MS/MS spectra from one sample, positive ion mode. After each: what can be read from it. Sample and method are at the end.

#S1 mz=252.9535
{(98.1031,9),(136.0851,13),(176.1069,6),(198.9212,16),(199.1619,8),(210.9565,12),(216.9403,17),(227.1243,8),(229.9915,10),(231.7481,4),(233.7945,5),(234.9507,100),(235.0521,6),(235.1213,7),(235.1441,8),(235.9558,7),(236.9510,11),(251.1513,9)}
Likely inorganic or metal-containing ion. A better scan would help confirm this. Retention 1.8 min.

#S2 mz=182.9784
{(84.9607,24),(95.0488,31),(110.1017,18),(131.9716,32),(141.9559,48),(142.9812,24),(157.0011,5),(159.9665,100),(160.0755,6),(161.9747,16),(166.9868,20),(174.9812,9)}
Likely inorganic or metal-containing ion. A better scan would help confirm this. Retention 1.9 min.

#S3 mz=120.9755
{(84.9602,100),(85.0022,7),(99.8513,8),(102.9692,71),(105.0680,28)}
Likely inorganic or metal-containing ion. Retention 2.1 min.

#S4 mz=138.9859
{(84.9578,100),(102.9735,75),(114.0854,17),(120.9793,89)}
Likely inorganic or metal-containing ion. A better scan would help confirm this. Retention 2.2 min.

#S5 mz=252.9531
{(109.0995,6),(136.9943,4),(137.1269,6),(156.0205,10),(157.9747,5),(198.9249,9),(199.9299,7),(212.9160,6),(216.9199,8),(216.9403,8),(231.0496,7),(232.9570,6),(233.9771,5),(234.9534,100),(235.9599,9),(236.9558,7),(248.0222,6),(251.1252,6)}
Likely inorganic or metal-containing ion. A better scan would help confirm this. Retention 2.2 min.

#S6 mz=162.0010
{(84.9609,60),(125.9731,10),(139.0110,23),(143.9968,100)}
Likely inorganic or metal-containing ion. A better scan would help confirm this. Retention 2.2 min.

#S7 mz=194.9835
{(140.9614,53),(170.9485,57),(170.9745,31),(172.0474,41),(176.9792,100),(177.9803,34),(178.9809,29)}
Likely inorganic or metal-containing ion. A better scan would help confirm this. Retention 2.3 min.

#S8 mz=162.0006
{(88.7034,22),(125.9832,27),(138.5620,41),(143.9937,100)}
Likely inorganic or metal-containing ion. A better scan would help confirm this. Retention 2.3 min.

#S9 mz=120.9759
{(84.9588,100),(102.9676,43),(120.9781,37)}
Likely inorganic or metal-containing ion. A better scan would help confirm this. Retention 2.4 min.

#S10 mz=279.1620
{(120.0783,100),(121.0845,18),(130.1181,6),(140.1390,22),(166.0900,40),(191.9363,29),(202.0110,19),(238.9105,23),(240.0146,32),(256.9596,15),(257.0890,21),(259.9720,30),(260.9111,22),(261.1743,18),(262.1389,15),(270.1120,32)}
Best ion formula, uncertain: C16H23O4+. A better scan would help confirm this. Much of the strong signal is not assigned to this ion. Retention 2.7 min.

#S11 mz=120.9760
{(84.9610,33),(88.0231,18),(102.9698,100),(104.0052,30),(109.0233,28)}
Likely inorganic or metal-containing ion. A better scan would help confirm this. Retention 2.7 min.

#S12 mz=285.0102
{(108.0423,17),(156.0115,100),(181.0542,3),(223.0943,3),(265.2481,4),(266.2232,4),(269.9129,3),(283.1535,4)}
Formula candidates: C9H9N4O3S2+ 0.08. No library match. Retention 2.7 min.

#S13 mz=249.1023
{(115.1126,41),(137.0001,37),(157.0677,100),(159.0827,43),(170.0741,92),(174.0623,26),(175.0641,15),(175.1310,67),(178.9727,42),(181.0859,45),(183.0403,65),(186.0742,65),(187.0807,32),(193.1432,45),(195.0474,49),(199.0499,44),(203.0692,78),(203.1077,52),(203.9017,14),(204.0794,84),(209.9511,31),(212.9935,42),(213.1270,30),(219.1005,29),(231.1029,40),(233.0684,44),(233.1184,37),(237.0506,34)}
Precursor loses HCl to 213.1270, CH3NO to 204.0794. Formula: undetermined. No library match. Retention 2.9 min.

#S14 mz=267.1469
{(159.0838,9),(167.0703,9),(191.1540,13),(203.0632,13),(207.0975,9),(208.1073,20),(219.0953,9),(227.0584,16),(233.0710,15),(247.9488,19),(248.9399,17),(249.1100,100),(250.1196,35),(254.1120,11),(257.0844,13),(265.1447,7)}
Precursor loses NH3 to 250.1196. Formula candidates: C12H19N4O3+ 0.52. Top candidate: [M+H]+ of C12H18N4O3. Under C12H19N4O3+: main product ions: 250.1196 C12H16N3O3+, 208.1073 C10H14N3O2+, 167.0703 C9H11O3+. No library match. Retention 2.9 min.

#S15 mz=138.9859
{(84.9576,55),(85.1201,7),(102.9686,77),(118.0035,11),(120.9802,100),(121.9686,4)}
Likely inorganic or metal-containing ion. A better scan would help confirm this. Retention 3.1 min.

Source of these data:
Organism or sample type: Homo sapiens
Instrument: maXis
Study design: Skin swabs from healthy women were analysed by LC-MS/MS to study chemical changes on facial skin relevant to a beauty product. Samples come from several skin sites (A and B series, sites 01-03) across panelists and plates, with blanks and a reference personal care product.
Run details: material: facial skin swab; method: C18 reverse phase, ESI positive, maXis; clinical group: healthy; extract: ethanol-water 1:1
Title: Shiseido skin samples
MassIVE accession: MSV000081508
